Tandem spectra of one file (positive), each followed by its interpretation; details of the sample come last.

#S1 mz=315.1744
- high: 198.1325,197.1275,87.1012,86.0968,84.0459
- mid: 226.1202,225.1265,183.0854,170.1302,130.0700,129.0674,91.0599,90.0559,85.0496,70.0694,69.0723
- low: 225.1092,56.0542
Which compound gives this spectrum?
The ion is C14H24N3O5+. The selected precursor is its M+1 isotope peak. Observed at 269 s.

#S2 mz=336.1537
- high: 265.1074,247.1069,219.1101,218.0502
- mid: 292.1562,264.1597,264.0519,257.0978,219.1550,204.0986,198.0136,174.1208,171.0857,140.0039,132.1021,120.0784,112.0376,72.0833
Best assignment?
No confident formula. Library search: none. Observed at 269 s.

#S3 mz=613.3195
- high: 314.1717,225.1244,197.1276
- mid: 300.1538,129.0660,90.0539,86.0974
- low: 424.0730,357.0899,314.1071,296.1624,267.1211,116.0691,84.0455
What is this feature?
Fragments with one fitting formula: 90.0539 C3H8NO2+, 86.0974 C5H12N+. No confident formula. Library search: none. Observed at 269 s.

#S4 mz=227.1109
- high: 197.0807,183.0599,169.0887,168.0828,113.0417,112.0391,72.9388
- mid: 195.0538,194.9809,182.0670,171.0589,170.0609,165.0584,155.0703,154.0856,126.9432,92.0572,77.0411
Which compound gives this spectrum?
Tentative composition C11H16NO4+. The selected precursor is its M+1 isotope peak. Observed at 270 s.

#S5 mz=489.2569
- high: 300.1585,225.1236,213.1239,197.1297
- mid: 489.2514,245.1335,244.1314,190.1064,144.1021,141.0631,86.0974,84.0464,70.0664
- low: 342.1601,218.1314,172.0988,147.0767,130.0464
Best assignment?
Fragments with one fitting formula: 86.0974 C5H12N+, 70.0664 C4H8N+. No confident formula. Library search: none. Observed at 270 s.

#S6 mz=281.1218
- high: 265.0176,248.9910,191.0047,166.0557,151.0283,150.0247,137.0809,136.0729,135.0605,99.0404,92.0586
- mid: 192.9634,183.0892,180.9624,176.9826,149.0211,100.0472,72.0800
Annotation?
Tentative composition C14H18NO5+. The selected precursor is its M+1 isotope peak. Observed at 271 s.

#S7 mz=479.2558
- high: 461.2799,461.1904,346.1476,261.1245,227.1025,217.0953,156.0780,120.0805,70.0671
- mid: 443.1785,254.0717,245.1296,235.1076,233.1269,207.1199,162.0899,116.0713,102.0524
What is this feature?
Fragments with one fitting formula: 120.0805 C8H10N+, 116.0713 C5H10NO2+. No confident formula. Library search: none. Observed at 271 s.

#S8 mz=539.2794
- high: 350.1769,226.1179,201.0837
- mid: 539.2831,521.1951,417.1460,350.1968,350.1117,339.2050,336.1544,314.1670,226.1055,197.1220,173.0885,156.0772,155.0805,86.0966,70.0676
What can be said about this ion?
Fragments with one fitting formula: 86.0966 C5H12N+. No confident formula. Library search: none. Observed at 271 s.

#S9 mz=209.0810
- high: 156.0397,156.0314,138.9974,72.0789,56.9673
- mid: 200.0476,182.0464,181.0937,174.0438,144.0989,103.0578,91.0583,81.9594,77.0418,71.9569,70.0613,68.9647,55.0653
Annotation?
Tentative composition C11H13O4+. This ion alone may not settle the call. Some main peaks are unassigned, so the spectrum may be mixed. Observed at 272 s.

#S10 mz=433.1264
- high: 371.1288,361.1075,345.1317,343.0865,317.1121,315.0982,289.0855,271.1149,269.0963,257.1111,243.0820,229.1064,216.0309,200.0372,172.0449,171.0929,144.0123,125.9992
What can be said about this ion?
Formula candidates: C17H25N2O9S+ (100% of fragment height). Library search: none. Observed at 273 s.

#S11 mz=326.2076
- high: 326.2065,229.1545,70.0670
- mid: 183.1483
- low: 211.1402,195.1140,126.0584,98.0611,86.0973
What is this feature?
The ion is C16H28N3O4+. Likely class: Polypeptides. Observed at 274 s.
Fragment ions: 326.2065 C16H28N3O4+ (precursor); 229.1545 C11H21N2O3+ loss of C5H7NO; 195.1140 C10H15N2O2+; 183.1483 C10H19N2O+; 98.0611 C5H8NO+

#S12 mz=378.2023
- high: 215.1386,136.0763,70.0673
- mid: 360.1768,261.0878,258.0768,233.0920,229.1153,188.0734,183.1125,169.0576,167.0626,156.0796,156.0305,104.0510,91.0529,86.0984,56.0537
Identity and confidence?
C19H28N3O5+; most likely C19H27N3O5 as [M+H]+. No structure assigned. Observed at 274 s.
Fragment ions: 261.0878 C13H13N2O4+; 233.0920 C12H13N2O3+; 215.1386 C10H19N2O3+; 183.1125 C9H15N2O2+; 156.0796 C11H10N+; 136.0763 C8H10NO+
Chance of each structure for C19H27N3O5 [M+H]+: Tyr-Pro-Val, CC(C)C(NC(=O)C1CCCN1C(=O)C(N)Cc1ccc(O)cc1)C(=O)O: 0.38; CCCC(NC(=O)C1CCCN1C(=O)C(N)Cc1ccc(O)cc1)C(=O)O (in silico): 0.03; not listed: 0.59

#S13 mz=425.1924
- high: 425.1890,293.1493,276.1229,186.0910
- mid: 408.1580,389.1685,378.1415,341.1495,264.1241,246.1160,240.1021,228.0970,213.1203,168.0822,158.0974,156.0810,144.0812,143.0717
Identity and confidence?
Losses from the precursor: C5H8O4 to 293.1493. Fragments with one fitting formula: 158.0974 C11H12N+, 156.0810 C11H10N+, 144.0812 C10H10N+. No confident formula. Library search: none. Observed at 274 s.

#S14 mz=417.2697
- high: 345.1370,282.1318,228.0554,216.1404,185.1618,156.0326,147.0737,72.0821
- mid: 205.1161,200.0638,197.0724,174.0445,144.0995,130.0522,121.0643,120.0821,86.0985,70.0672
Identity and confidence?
No confident formula. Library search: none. Observed at 276 s.

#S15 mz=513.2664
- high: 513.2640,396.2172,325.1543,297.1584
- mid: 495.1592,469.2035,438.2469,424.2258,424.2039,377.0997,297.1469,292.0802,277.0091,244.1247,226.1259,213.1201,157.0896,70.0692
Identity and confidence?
Tentative composition C25H38N4NaO6+. This spectrum alone may not be enough to confirm it. Observed at 276 s.
Fragment ions: 513.2640 C25H38N4NaO6+ (precursor); 469.2035 C22H30N4NaO6+ loss of C3H8; 424.2258 C24H30N3O4+ loss of CH8NNaO2; 244.1247 C19H16+•; 157.0896 C11H11N+•
Chance of each structure for C25H38N4O6 [M+Na]+: tyrosyl-l-valyl-l-prolyl-l-leucine, CC(C)CC(NC(=O)C1CCCN1C(=O)C(NC(=O)C(N)Cc1ccc(O)cc1)C(C)C)C(=O)O: 0.11; not listed: 0.89

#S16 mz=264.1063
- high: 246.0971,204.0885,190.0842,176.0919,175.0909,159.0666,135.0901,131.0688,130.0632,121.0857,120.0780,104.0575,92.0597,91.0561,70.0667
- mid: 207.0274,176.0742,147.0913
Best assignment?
Tentative composition C13H15N2O4+. The selected precursor is its M+1 isotope peak. Observed at 276 s.

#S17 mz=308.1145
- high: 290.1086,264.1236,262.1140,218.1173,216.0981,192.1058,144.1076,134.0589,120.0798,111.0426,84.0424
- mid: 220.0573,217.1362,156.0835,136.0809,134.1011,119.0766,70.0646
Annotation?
Losses from the precursor: CO2 to 264.1236. Fragments with one fitting formula: 70.0646 C4H8N+. No confident formula. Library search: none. Observed at 277 s.

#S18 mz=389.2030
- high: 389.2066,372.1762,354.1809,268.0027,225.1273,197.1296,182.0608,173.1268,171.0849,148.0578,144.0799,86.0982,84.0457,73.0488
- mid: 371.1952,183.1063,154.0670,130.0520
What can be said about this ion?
Tentative composition C16H29N4O7+. This ion alone may not settle the call. Observed at 277 s.

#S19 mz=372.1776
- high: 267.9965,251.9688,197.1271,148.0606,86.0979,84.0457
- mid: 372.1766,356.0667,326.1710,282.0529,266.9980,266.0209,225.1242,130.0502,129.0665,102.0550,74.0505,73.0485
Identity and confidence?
C16H26N3O7+; most likely C16H25N3O7 as [M+H]+. No structure assigned. Observed at 278 s.

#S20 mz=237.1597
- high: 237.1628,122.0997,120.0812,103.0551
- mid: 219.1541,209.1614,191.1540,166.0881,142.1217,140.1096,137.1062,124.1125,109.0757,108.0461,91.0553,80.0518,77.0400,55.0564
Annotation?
Losses from the precursor: CH2O2 to 191.1540. Fragments with one fitting formula: 124.1125 C8H14N+, 120.0812 C8H10N+, 109.0757 C6H9N2+, 103.0551 C8H7+, 91.0553 C7H7+. No confident formula. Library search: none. Observed at 279 s.

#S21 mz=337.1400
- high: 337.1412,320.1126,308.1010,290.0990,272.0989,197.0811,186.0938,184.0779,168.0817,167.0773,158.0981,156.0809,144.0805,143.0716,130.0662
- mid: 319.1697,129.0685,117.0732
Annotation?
Losses from the precursor: NH3 to 320.1126. Fragments with one fitting formula: 156.0809 C11H10N+, 144.0805 C10H10N+, 130.0662 C9H8N+. No confident formula. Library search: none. Observed at 279 s.

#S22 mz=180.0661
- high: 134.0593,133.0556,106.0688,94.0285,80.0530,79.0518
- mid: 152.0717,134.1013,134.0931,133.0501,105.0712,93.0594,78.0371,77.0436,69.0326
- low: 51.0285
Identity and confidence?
C9H10NO3+; most likely C9H9NO3 as [M+H]+. No structure assigned. Some main peaks are unassigned, so the spectrum may be mixed. Observed at 280 s.

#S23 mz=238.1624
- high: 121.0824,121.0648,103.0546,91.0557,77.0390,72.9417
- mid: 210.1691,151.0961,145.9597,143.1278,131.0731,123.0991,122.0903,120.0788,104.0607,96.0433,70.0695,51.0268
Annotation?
Tentative composition C13H21N2O2+. The selected precursor is its M+1 isotope peak. Observed at 280 s.

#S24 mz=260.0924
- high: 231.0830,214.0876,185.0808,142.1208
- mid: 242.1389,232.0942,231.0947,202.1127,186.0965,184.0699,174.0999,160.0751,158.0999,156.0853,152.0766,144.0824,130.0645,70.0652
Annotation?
Losses from the precursor: CH2O2 to 214.0876. Fragments with one fitting formula: 70.0652 C4H8N+. No confident formula. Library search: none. Observed at 280 s.

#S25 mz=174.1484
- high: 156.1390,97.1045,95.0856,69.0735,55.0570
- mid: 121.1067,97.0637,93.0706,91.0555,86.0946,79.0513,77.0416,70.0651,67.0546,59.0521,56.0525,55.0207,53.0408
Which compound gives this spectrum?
Losses from the precursor: H2O to 156.1390. Fragments with one fitting formula: 156.1390 C9H18NO+, 70.0651 C4H8N+. No confident formula. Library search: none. Observed at 281 s.

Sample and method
Source given for the study: vinegar
Acquired on: Agilent 5977B,  TripleTOF5600
Sample metadata: material: commercial vinegar
Study: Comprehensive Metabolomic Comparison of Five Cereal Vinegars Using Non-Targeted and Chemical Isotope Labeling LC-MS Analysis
